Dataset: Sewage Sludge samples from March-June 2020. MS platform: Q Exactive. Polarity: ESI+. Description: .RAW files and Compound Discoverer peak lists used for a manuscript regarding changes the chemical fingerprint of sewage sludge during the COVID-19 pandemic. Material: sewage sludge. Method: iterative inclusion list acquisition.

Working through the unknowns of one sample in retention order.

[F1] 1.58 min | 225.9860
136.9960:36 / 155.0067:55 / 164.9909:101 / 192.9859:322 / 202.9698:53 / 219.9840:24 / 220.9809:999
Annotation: Likely inorganic or metal-containing ion. Estimated probability 0.80.

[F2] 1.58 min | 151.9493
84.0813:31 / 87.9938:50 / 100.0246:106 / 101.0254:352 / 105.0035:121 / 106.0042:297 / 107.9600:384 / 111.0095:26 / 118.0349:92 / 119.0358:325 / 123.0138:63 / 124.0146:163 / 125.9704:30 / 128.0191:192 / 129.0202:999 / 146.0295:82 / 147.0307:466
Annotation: Losses from the precursor: CO2 to 107.9600.

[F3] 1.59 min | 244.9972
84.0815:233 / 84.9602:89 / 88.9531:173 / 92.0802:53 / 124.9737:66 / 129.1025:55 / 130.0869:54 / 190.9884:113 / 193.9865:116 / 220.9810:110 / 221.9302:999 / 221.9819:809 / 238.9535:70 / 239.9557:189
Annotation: Unknown.

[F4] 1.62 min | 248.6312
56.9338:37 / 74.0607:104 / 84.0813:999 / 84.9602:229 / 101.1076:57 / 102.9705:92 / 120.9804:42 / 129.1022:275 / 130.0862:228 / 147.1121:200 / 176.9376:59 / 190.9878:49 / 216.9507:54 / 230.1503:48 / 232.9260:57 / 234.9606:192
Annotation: Unknown.

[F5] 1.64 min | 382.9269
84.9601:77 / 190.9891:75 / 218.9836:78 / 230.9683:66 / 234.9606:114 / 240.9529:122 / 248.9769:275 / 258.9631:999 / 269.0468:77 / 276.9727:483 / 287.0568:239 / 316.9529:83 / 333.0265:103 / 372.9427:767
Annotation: Likely inorganic or metal-containing ion. Estimated probability 0.80.

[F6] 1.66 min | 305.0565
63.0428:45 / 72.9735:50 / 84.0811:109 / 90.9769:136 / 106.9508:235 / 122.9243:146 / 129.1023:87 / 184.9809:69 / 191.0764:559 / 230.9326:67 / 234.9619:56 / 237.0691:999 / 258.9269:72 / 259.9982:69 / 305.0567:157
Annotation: By mass alone: 84.0811 C5H10N+.

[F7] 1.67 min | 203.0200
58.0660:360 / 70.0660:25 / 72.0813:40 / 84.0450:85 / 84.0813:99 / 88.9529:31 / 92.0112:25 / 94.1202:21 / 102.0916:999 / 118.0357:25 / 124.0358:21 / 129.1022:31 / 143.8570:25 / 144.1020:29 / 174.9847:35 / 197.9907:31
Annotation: Unassigned.

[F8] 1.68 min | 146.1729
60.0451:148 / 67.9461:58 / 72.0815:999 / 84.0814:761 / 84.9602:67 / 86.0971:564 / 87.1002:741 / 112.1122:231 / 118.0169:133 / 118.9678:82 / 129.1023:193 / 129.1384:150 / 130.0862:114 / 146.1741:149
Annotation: Losses from the precursor: C3H9N to 87.1002.

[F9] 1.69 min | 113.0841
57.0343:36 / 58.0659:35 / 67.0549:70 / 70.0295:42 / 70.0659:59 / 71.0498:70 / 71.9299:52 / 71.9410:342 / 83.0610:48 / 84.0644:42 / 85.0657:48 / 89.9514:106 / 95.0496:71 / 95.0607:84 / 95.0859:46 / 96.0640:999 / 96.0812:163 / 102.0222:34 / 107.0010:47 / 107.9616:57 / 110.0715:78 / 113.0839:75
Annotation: By mass alone: 96.0812 C6H10N+.

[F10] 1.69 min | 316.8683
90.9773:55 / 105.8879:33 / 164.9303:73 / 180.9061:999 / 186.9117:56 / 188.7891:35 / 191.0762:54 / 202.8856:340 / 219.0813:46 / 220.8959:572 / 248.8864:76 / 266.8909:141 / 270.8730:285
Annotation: Likely inorganic or metal-containing ion. Estimated probability 0.65.

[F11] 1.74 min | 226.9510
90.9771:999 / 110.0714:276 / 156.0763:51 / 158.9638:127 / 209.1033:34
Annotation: Likely salt cluster ion: C3HO4F3Na3+. Estimated probability 0.97.

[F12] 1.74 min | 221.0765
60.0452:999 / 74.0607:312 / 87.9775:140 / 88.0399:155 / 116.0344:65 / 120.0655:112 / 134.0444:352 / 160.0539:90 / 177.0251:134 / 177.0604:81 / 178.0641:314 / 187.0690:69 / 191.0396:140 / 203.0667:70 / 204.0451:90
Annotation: By mass alone: 120.0655 C4H10NO3+, 116.0344 C4H6NO3+, 88.0399 C3H6NO2+.

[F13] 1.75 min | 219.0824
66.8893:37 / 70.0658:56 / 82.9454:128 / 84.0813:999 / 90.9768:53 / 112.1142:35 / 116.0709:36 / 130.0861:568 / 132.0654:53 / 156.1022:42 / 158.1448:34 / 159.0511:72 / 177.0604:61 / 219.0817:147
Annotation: Unknown.

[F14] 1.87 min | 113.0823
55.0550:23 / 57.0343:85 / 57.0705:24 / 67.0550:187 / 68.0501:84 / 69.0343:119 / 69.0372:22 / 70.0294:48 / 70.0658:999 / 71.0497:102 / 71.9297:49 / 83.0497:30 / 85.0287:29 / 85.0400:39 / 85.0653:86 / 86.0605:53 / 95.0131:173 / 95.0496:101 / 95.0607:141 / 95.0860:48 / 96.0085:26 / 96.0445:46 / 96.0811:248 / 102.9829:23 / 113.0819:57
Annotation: By mass alone: 96.0811 C6H10N+, 86.0605 C4H8NO+, 85.0653 C5H9O+, 71.0497 C4H7O+.

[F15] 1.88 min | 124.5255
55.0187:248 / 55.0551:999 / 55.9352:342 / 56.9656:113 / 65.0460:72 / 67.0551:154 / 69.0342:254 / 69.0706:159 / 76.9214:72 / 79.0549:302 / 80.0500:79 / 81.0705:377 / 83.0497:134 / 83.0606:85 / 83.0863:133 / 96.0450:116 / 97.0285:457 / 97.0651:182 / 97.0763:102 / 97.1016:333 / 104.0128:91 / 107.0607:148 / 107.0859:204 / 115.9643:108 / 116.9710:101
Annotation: Unassigned.

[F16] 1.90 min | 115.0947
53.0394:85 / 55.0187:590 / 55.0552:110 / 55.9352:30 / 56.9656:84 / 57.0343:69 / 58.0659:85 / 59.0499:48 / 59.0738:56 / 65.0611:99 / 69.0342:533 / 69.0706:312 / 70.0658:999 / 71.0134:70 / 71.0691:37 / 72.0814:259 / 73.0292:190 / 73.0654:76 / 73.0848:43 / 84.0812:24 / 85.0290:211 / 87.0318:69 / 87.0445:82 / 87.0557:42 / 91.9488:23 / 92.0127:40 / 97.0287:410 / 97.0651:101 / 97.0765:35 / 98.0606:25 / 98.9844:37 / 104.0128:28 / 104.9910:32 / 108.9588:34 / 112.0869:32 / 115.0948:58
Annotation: Unknown.
